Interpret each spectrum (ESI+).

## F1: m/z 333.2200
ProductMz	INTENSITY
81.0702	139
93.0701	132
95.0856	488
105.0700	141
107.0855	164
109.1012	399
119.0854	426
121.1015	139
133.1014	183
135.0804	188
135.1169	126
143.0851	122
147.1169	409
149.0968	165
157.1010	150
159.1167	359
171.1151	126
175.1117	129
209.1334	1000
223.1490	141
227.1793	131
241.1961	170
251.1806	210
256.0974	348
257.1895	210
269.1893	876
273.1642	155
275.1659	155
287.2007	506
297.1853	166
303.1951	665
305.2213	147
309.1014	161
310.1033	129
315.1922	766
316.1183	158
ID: Tentative composition C24H29O+. May be an in-source fragment. tR 243 s.

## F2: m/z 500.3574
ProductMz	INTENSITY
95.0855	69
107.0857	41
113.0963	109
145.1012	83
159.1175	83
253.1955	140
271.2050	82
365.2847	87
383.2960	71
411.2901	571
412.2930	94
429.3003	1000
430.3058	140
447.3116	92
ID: Fragments: 429.3003 C27H41O4+, 411.2901 C27H39O3+. Tentatively CC(CCC(=O)C(O)C(O)CO)C1CCC2C3C(O)CC4CC(O)CCC4(C)C3CC(O)C12C or a related isomer (C27H46O7, [M+NH4]+). Class: Steroids and steroid derivatives. tR 245 s.

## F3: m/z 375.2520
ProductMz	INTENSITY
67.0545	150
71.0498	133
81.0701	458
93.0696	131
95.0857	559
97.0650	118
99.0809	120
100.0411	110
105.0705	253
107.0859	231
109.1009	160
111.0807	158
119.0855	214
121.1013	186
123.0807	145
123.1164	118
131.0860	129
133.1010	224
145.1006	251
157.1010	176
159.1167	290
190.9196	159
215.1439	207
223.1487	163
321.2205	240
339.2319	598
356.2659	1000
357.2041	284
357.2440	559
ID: Neutral losses: 2 H2O to 339.2319, 3 H2O to 321.2205. Fragments: 357.2440 C23H33O3+, 339.2319 C23H31O2+. The ion is C23H35O4+. tR 249 s.

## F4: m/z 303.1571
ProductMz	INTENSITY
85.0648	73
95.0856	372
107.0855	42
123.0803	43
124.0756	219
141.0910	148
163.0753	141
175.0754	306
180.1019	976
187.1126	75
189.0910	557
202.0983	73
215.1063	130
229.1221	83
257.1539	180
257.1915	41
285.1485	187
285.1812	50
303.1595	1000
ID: Fragments with one fitting formula: 95.0856 C7H11+, 85.0648 C5H9O+. Formula: undetermined. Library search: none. tR 244 s.

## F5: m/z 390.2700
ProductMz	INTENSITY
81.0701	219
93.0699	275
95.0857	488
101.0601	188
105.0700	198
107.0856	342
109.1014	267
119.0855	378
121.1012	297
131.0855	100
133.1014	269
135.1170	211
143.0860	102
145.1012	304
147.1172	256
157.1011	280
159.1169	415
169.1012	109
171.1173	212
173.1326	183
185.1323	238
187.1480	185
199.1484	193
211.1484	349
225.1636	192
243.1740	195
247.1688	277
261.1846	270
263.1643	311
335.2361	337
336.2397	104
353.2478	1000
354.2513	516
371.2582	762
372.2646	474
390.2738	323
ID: Fragments with one fitting formula: 159.1169 C12H15+, 119.0855 C9H11+, 95.0857 C7H11+. Formula: undetermined. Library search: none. tR 241 s.

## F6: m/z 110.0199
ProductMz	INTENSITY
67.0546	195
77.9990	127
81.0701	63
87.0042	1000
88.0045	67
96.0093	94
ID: Formula: undetermined. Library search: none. tR 248 s.

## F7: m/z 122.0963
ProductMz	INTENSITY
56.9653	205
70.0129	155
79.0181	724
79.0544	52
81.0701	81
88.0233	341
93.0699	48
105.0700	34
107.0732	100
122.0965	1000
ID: Fragment formulas: 81.0701 C6H9+, 79.0544 C6H7+. Ion C8H12N+, likely [M+H]+ of C8H11N; structure open. Much of the strong signal is not assigned to this ion. tR 247 s.

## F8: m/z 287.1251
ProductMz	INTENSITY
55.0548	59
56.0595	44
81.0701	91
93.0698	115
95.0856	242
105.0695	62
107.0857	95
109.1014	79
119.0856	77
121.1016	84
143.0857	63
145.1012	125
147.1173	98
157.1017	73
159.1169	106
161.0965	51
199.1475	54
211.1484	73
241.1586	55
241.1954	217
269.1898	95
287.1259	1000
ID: Assigned ions: 145.1012 C11H13+, 95.0856 C7H11+, 93.0698 C7H9+. Ion C15H20NaO4+, likely [M+Na]+ of C15H20O4; structure open. tR 241 s.

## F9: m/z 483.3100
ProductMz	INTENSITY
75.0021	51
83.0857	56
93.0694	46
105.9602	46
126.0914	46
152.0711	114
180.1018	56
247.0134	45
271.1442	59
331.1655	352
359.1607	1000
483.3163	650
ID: Fragments with one fitting formula: 152.0711 C8H10NO2+, 83.0857 C6H11+. Formula: undetermined. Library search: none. tR 244 s.

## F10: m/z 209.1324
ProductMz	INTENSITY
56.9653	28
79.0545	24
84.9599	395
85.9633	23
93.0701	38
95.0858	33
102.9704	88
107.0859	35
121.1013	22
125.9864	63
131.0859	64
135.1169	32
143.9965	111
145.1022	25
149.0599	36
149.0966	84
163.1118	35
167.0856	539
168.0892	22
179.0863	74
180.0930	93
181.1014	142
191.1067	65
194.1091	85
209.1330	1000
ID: Neutral losses: C2H4 to 181.1014, C3H6 to 167.0856, C6H6 to 131.0859. Assigned ions: 181.1014 C14H13+, 167.0856 C13H11+. Tentative composition C16H17+. tR 247 s.

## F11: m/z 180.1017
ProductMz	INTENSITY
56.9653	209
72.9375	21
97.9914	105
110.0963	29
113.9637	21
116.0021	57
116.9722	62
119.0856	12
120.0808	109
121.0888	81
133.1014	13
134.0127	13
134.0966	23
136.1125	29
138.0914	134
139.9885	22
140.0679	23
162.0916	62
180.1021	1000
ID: Neutral losses: H2O to 162.0916, C2H2O to 138.0914, CO2 to 136.1125, C2H4O2 to 120.0808. The ion is C10H14NO2+. A better scan would help confirm this. tR 250 s.

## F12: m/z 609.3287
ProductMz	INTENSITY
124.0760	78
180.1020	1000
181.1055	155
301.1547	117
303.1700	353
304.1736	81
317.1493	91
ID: Fragment formulas: 317.1493 C17H21N2O4+, 303.1700 C17H23N2O3+, 301.1547 C17H21N2O3+, 180.1020 C10H14NO2+, 124.0760 C7H10NO+. Tentative composition C33H45N4O7+. Class: Tetrapyrroles and derivatives. tR 243 s.

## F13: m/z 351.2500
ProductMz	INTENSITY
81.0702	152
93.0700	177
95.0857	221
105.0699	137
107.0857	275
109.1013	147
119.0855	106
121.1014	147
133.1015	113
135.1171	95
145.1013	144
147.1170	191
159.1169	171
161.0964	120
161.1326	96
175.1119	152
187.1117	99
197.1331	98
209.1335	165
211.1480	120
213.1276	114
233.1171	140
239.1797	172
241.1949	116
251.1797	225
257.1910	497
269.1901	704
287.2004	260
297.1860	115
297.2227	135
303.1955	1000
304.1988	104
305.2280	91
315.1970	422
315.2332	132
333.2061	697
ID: Fragments with one fitting formula: 147.1170 C11H15+, 107.0857 C8H11+, 95.0857 C7H11+. Formula: undetermined. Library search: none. tR 239 s.

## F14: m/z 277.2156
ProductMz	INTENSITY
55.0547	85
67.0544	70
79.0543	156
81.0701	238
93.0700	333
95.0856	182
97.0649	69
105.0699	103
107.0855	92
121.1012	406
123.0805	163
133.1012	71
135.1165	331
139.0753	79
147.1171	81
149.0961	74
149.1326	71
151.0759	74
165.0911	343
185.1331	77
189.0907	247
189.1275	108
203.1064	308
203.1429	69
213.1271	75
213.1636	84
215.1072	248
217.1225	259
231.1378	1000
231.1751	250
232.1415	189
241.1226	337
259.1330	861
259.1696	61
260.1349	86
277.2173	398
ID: Neutral losses: C2H6O to 231.1751. The ion is C18H29O2+. tR 248 s.

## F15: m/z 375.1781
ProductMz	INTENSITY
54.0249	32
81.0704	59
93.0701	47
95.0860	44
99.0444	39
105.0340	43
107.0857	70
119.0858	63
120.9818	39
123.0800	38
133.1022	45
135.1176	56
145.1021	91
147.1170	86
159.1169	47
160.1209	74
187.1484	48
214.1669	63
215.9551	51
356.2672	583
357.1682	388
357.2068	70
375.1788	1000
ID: Neutral losses: H2O to 357.1682. Fragment formulas: 357.1682 C19H26NaO5+, 145.1021 C11H13+. Tentative composition C19H28NaO6+. tR 246 s.

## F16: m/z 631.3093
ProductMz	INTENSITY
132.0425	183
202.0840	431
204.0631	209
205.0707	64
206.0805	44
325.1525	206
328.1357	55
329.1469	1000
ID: Assigned ions: 204.0631 C9H11NNaO3+, 202.0840 C10H13NNaO2+, 132.0425 C6H7NNaO+. Tentative composition C33H44N4NaO7+. tR 250 s.
Candidates for C33H44N4O7 [M+Na]+, with the chance of each: CCC1=C(C)C(Cc2[nH]c(Cc3[nH]c(CC4NC(=O)C(C)=C4CCO)c(C)c3CCC(=O)O)c(CCC(=O)O)c2C)NC1=O, p=25%; other, p=75%

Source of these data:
Source: Rattus norvegicus
Instrument: Q Exactive
Preparation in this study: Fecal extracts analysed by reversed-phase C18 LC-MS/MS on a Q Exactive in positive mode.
Material: feces
Setting: normal light-dark cycle
Treatment: control diet
Study: ONR Primary - Rat - fecal
Keywords: ONR, Stool, metabolomics, sleep, GNPS
